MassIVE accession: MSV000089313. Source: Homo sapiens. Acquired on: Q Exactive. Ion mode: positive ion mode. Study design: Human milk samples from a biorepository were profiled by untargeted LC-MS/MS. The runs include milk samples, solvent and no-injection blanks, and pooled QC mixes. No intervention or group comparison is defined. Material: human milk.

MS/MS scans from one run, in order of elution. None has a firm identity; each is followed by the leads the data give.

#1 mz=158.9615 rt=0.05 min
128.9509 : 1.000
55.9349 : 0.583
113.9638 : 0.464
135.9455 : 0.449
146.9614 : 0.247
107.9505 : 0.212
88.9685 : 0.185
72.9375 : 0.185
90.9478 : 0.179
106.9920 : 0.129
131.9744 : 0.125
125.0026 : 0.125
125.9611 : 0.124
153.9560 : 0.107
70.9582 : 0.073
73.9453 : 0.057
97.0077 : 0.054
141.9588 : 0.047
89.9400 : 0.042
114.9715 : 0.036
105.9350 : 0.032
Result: Reads as inorganic or metal-containing ion.

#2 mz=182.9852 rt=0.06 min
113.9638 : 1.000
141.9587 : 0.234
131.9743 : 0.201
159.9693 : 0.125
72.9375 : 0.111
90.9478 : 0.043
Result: Reads as inorganic or metal-containing ion.

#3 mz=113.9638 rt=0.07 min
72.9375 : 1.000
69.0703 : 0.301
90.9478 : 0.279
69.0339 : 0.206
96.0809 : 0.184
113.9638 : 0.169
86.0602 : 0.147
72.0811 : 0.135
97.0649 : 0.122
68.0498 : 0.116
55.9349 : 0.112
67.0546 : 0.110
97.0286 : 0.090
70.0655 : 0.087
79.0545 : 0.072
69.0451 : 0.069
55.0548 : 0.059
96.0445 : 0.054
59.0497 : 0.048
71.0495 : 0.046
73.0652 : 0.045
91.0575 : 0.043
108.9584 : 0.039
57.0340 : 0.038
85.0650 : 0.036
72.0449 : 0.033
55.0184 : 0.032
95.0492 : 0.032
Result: Likely iron adduct ion: FeC2H4NO+.

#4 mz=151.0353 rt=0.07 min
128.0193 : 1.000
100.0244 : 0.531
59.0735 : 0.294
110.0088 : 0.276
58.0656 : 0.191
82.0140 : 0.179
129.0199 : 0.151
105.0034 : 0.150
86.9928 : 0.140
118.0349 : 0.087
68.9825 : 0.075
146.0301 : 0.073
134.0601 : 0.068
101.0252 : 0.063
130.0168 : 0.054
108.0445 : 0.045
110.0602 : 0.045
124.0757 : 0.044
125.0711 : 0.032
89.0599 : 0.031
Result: Likely magnesium adduct ion: MgC5H7N2O2+. This scan alone may not settle the call.

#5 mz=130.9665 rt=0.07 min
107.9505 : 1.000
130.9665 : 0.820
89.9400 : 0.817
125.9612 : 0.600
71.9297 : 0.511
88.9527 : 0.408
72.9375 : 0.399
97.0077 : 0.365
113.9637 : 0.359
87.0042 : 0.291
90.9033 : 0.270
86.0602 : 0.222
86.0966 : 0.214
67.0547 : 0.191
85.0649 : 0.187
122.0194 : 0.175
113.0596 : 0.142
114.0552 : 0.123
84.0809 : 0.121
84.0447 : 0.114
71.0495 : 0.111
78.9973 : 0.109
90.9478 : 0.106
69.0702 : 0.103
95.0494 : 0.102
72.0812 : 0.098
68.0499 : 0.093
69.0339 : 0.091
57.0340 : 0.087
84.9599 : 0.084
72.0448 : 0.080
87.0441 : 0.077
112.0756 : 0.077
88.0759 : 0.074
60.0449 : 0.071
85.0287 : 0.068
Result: Likely iron adduct ion: FeC2H5NO2+.

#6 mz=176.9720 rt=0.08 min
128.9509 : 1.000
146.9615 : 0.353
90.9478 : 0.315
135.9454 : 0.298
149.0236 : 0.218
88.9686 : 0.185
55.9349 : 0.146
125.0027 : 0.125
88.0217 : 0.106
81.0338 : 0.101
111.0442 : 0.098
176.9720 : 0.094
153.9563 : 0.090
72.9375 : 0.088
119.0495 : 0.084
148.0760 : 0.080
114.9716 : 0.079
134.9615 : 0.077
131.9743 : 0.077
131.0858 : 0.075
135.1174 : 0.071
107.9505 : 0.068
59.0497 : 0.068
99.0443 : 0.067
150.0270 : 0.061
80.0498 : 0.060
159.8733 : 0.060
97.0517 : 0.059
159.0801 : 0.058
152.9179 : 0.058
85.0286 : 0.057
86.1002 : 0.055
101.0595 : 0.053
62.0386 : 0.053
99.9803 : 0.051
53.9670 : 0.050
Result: Likely iron adduct ion: FeC3H7NO4+.

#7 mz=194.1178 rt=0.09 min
194.1177 : 1.000 = C11H16NO2+ precursor
135.0442 : 0.439 = C8H7O2+ loss of C3H9N
89.0599 : 0.183
58.0656 : 0.135 = C3H8N+ loss of C8H8O2
138.0663 : 0.112
149.0599 : 0.080 = C9H9O2+ loss of C2H7N
131.9511 : 0.072
121.1014 : 0.059 = C9H13+ loss of C2H3NO2
148.0757 : 0.058 = C9H10NO+ loss of C2H6O
151.1122 : 0.053 = C10H15O+ loss of HNCO
93.0701 : 0.049 = C7H9+ loss of C4H7NO2
149.0710 : 0.049
142.9784 : 0.049
149.9617 : 0.048
131.0856 : 0.048 = C10H11+ loss of CH5NO2
136.0476 : 0.047
125.9644 : 0.044
178.0865 : 0.044 = C10H12NO2+ loss of CH4
113.9405 : 0.043
119.0857 : 0.043 = C9H11+ loss of C2H5NO2
126.9724 : 0.042
172.9778 : 0.041
177.0910 : 0.039 = C11H13O2+ loss of NH3
153.0911 : 0.039 = C9H13O2+ loss of C2H3N
81.0339 : 0.038 = C5H5O+ loss of C6H11NO
162.9136 : 0.037
149.0962 : 0.036 = C10H13O+ loss of CH3NO
105.0297 : 0.036
59.0495 : 0.036 = C3H7O+ loss of C8H9NO
113.0597 : 0.032 = C6H9O2+ loss of C5H7N
67.8910 : 0.028
Result: Ion C11H16NO2+, likely [M+H]+ of C11H15NO2; structure open.
Structure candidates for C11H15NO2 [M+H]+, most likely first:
  1,3-Benzodioxolylbutanamine, CCC(N)Cc1ccc2c(c1)OCO2: 14%
  CC(N)CCc1ccc2cc1OCO2: 11%
  N-(1,3-benzodioxol-5-ylmethyl)-N-methylethanamine, CCN(C)Cc1ccc2c(c1)OCO2: 5%
  other: 70%

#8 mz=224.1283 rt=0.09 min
224.1285 : 1.000 = C12H18NO3+ precursor
165.0549 : 0.578 = C9H9O3+ loss of C3H9N
93.0700 : 0.557 = C7H9+ loss of C5H9NO3
121.0649 : 0.283 = C8H9O+ loss of C4H9NO2
177.9566 : 0.259
155.9747 : 0.246
200.9726 : 0.222
58.0657 : 0.171 = C3H8N+ loss of C9H10O3
79.0545 : 0.171 = C6H7+ loss of C6H11NO3
149.0237 : 0.166
156.9827 : 0.136
165.0910 : 0.136 = C10H13O2+ loss of C2H5NO
159.9461 : 0.121
137.9644 : 0.118
161.0962 : 0.112 = C11H13O+ loss of CH5NO2
141.9587 : 0.089
137.0961 : 0.089 = C9H13O+ loss of C3H5NO2
179.1068 : 0.088 = C11H15O2+ loss of CH3NO
207.1381 : 0.088
105.0700 : 0.082 = C8H9+ loss of C4H9NO3
90.9767 : 0.077
95.0492 : 0.075 = C6H7O+ loss of C6H11NO2
156.9758 : 0.073
83.0492 : 0.068 = C5H7O+ loss of C7H11NO2
73.0286 : 0.067 = C3H5O2+ loss of C9H13NO
146.8466 : 0.067
81.0337 : 0.060 = C5H5O+ loss of C7H13NO2
73.0650 : 0.058 = C4H9O+ loss of C8H9NO2
206.0811 : 0.058
116.9286 : 0.055
91.0875 : 0.055
Result: Best ion formula, uncertain: C12H18NO3+.

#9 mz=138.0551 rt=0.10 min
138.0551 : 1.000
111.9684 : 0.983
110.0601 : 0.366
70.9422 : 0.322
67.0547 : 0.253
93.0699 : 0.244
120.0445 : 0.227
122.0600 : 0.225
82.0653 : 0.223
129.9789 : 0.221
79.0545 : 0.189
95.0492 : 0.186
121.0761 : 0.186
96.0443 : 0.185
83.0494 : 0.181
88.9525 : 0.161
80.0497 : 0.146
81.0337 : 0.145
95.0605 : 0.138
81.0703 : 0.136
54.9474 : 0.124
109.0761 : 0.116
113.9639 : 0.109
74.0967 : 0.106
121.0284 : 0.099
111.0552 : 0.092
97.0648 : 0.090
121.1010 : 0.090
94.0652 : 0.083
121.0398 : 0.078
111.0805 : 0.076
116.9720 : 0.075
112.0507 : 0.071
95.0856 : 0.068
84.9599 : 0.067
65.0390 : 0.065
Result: The ion is C7H8NO2+.

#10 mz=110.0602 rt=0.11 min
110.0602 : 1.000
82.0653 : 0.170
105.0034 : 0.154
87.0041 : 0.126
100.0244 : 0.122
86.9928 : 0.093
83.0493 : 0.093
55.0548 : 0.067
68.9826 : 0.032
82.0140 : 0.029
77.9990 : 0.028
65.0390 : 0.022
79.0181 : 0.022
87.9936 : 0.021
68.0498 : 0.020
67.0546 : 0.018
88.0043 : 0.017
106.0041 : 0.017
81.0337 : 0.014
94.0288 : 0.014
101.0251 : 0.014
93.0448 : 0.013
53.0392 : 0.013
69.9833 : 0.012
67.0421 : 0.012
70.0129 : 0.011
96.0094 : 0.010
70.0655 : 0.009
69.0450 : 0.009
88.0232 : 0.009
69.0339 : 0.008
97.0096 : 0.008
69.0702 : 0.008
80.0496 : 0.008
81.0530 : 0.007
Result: The ion is C6H8NO+. This scan alone may not settle the call.

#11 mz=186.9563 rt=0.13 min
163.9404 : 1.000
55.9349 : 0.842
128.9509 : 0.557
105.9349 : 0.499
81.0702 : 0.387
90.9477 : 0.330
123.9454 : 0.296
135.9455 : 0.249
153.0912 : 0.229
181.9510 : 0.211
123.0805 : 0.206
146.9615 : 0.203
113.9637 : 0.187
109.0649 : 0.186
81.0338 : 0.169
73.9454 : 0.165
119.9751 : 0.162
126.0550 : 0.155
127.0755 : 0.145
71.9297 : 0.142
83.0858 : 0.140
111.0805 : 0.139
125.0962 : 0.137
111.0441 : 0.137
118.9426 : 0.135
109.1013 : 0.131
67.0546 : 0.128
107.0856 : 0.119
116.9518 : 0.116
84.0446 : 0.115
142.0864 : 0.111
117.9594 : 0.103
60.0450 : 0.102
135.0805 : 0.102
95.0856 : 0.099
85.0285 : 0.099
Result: Reads as inorganic or metal-containing ion.

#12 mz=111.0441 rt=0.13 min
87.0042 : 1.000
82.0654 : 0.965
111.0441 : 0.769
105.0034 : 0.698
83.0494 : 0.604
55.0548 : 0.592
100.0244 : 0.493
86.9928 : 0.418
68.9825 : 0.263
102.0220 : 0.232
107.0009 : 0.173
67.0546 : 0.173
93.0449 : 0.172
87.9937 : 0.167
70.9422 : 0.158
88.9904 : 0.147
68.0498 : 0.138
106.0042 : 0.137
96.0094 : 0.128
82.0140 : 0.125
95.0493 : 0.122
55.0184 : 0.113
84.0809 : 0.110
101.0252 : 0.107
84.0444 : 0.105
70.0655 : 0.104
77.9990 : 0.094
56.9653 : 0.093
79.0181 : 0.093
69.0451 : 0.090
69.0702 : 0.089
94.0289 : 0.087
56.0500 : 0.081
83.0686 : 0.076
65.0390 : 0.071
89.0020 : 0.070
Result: Neutral losses: CO to 83.0494, CO2 to 67.0546. Fragments with one fitting formula: 95.0493 C6H7O+, 83.0494 C5H7O+, 79.0181 C5H3O+, 69.0451 C3H5N2+, 67.0546 C5H7+, 65.0390 C5H5+. Formula: undetermined. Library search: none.

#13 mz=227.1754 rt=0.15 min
100.1121 : 1.000 = C6H14N+ loss of C6H9NO2
90.9767 : 0.472
227.1757 : 0.397 = C12H23N2O2+ precursor
209.1645 : 0.386 = C12H21N2O+ loss of H2O
123.0804 : 0.164 = C8H11O+ loss of C4H12N2O
81.0700 : 0.136 = C6H9+ loss of C6H14N2O2
67.0546 : 0.101 = C5H7+ loss of C7H16N2O2
55.0547 : 0.101 = C4H7+ loss of C8H16N2O2
165.0912 : 0.090
57.0703 : 0.088 = C4H9+ loss of C8H14N2O2
97.0648 : 0.082 = C6H9O+ loss of C6H14N2O
135.1171 : 0.074 = C10H15+ loss of C2H8N2O2
70.0655 : 0.074 = C4H8N+ loss of C8H15NO2
187.1336 : 0.072
95.0857 : 0.072 = C7H11+ loss of C5H12N2O2
85.9296 : 0.060
51.0158 : 0.053
Result: Best ion formula, uncertain: C12H23N2O2+.
Structure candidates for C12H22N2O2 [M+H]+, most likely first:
  1,8-diazacyclotetradecane-2,7-dione, O=C1CCCCC(=O)NCCCCCCN1: 17%
  3-(2-methylbutyl)-6-propan-2-ylpiperazine-2,5-dione, CCC(C)CC1NC(=O)C(C(C)C)NC1=O: 4%
  3-pentyl-6-propan-2-ylpiperazine-2,5-dione, CCCCCC1NC(=O)C(C(C)C)NC1=O: 4%
  other: 75%

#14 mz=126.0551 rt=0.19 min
126.0550 : 1.000 = C6H8NO2+ precursor
84.9599 : 0.740
108.0444 : 0.604 = C6H6NO+ loss of H2O
109.0285 : 0.129 = C6H5O2+ loss of NH3
80.0497 : 0.111 = C5H6N+ loss of CH2O2
102.9703 : 0.097
81.0337 : 0.095 = C5H5O+ loss of CH3NO
100.0244 : 0.046
56.9653 : 0.040
109.0478 : 0.040
105.0033 : 0.028
107.0605 : 0.028
Result: Ion C6H8NO2+, likely [M+H]+ of C6H7NO2; structure open. Class: Phenols.
Structure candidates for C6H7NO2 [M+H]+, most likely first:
  4-aminobenzene-1,3-diol, Nc1ccc(O)cc1O: 11%
  4-Aminocatechol, Nc1ccc(O)c(O)c1: 11%
  3-aminobenzene-1,2-diol, Nc1cccc(O)c1O: 7%
  2-aminobenzene-1,3-diol, Nc1c(O)cccc1O: 5%
  aminohydroquinone, Nc1cc(O)ccc1O: 4%
  other: 62%

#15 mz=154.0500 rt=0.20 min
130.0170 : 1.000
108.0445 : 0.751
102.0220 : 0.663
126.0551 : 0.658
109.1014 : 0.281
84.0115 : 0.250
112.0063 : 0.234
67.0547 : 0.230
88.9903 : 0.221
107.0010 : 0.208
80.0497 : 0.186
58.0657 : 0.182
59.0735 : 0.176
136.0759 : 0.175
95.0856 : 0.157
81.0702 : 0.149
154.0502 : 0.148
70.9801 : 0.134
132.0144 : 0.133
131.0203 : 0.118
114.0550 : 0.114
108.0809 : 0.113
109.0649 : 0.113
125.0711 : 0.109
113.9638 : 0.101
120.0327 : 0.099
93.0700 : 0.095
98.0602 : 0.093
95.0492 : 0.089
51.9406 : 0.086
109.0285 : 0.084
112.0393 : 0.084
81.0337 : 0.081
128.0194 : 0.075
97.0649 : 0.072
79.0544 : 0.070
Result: Neutral losses: CO to 126.0551, CH2O2 to 108.0445, C2H2O3 to 80.0497. Fragments with one fitting formula: 126.0551 C6H8NO2+, 114.0550 C5H8NO2+, 112.0393 C5H6NO2+, 109.0285 C6H5O2+, 108.0445 C6H6NO+, 98.0602 C5H8NO+, 95.0492 C6H7O+, 81.0337 C5H5O+, 80.0497 C5H6N+, 79.0544 C6H7+, 67.0547 C5H7+. Formula: undetermined. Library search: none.

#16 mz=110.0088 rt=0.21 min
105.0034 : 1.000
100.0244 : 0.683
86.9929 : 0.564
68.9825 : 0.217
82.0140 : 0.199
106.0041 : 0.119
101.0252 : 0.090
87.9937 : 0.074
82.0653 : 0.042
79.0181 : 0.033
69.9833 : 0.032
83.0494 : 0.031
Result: Likely magnesium adduct ion: MgC3H4NO2+.
